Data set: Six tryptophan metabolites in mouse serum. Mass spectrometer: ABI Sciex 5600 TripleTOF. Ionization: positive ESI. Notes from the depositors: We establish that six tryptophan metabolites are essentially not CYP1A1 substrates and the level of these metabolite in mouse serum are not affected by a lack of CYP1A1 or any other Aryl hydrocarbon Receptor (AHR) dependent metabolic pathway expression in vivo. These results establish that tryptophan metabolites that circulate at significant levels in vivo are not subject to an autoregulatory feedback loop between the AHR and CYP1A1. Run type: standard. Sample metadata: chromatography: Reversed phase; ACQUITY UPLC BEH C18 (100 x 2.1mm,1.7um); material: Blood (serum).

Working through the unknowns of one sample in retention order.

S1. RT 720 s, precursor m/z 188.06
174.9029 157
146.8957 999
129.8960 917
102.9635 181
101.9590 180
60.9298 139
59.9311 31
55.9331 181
Likely inorganic or metal-containing ion. (p = 0.80)

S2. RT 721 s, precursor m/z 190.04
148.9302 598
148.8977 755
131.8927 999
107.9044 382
Likely inorganic or metal-containing ion. (p = 0.80)

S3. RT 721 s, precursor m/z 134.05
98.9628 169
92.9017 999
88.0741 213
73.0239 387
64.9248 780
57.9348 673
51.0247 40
Likely inorganic or metal-containing ion. (p = 0.80)

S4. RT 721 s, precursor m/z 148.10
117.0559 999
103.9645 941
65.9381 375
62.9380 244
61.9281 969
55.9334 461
Likely inorganic or metal-containing ion. A better scan would help confirm this. (p = 0.78) The spectrum may be mixed.

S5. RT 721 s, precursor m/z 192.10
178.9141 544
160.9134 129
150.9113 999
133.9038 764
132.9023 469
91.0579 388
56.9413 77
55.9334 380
Likely inorganic or metal-containing ion. (p = 0.80)

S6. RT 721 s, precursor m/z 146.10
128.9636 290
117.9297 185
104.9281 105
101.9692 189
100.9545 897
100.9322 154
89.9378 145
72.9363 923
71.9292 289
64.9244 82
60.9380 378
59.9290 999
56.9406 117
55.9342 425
Likely inorganic or metal-containing ion. (p = 0.80)

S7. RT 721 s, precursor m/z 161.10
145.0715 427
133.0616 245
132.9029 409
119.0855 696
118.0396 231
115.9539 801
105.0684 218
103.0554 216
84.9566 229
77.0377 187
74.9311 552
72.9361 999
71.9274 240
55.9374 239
Likely inorganic or metal-containing ion. A better scan would help confirm this. (p = 0.78)

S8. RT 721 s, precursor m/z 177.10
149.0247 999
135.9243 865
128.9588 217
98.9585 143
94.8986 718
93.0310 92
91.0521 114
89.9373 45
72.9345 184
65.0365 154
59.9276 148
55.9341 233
Likely inorganic or metal-containing ion. A better scan would help confirm this. (p = 0.78)

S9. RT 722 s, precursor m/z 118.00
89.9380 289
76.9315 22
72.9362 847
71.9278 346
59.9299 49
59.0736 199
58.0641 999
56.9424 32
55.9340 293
Likely inorganic or metal-containing ion. (p = 0.80)

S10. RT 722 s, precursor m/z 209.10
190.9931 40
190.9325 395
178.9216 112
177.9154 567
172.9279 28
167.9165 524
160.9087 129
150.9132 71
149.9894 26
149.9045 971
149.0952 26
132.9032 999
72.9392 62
Likely inorganic or metal-containing ion. (p = 0.80)

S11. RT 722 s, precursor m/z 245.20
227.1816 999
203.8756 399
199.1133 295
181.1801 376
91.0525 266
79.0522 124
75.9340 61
Likely inorganic or metal-containing ion. A better scan would help confirm this. (p = 0.78)

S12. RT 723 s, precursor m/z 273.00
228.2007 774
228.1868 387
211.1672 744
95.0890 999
Likely inorganic or metal-containing ion. A better scan would help confirm this. (p = 0.78)

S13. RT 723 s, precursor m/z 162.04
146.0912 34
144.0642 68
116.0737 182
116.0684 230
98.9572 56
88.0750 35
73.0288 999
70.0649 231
No confident formula. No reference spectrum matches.

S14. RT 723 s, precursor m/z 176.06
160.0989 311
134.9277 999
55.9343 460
Likely inorganic or metal-containing ion. A better scan would help confirm this. (p = 0.78)

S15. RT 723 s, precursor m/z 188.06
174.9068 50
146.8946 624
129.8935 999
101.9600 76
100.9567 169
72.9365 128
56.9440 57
Likely inorganic or metal-containing ion. (p = 0.80)

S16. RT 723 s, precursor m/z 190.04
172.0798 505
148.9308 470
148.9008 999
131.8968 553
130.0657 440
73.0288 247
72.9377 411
Likely inorganic or metal-containing ion. (p = 0.80)

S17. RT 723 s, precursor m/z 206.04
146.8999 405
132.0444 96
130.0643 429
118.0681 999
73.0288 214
Likely inorganic or metal-containing ion. A better scan would help confirm this. (p = 0.78)

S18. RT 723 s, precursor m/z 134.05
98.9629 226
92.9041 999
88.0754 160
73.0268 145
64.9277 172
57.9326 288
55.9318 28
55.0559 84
Likely inorganic or metal-containing ion. (p = 0.80)

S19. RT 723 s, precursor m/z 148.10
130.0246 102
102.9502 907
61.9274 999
Likely inorganic or metal-containing ion. A better scan would help confirm this. (p = 0.78)

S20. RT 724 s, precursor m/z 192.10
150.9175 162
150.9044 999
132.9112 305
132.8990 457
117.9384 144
Likely inorganic or metal-containing ion. A better scan would help confirm this. (p = 0.78) The spectrum may be mixed.

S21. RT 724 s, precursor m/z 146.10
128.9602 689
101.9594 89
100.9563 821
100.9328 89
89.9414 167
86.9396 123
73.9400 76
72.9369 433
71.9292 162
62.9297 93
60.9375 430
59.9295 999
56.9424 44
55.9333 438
Likely inorganic or metal-containing ion. (p = 0.80)

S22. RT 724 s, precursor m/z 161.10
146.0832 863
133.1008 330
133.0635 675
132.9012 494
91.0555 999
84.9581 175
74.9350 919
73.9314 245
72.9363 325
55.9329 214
Likely inorganic or metal-containing ion. A better scan would help confirm this. (p = 0.78)

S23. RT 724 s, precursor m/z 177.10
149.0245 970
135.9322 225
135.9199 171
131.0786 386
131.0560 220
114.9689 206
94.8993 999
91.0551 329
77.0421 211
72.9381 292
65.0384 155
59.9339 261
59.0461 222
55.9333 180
Likely inorganic or metal-containing ion. A better scan would help confirm this. (p = 0.78)

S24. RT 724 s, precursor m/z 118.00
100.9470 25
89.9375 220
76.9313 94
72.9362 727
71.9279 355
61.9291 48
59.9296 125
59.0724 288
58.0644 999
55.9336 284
Likely inorganic or metal-containing ion. (p = 0.80)

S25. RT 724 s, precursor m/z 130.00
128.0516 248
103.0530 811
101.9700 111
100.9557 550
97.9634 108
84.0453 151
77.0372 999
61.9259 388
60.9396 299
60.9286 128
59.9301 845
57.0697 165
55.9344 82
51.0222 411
Likely inorganic or metal-containing ion. A better scan would help confirm this. (p = 0.78) The spectrum may be mixed.

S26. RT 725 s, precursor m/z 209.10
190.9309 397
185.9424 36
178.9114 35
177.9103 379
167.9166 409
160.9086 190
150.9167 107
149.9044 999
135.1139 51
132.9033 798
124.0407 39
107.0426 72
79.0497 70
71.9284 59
Likely inorganic or metal-containing ion. (p = 0.80) The spectrum may be mixed.

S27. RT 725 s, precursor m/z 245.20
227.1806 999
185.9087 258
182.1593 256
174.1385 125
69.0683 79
Likely inorganic or metal-containing ion. A better scan would help confirm this. (p = 0.78)

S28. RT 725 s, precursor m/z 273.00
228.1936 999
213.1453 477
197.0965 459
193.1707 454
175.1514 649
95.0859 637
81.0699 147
Likely inorganic or metal-containing ion. A better scan would help confirm this. (p = 0.78)

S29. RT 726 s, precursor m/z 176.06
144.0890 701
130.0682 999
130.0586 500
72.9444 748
Likely inorganic or metal-containing ion. A better scan would help confirm this. (p = 0.78)
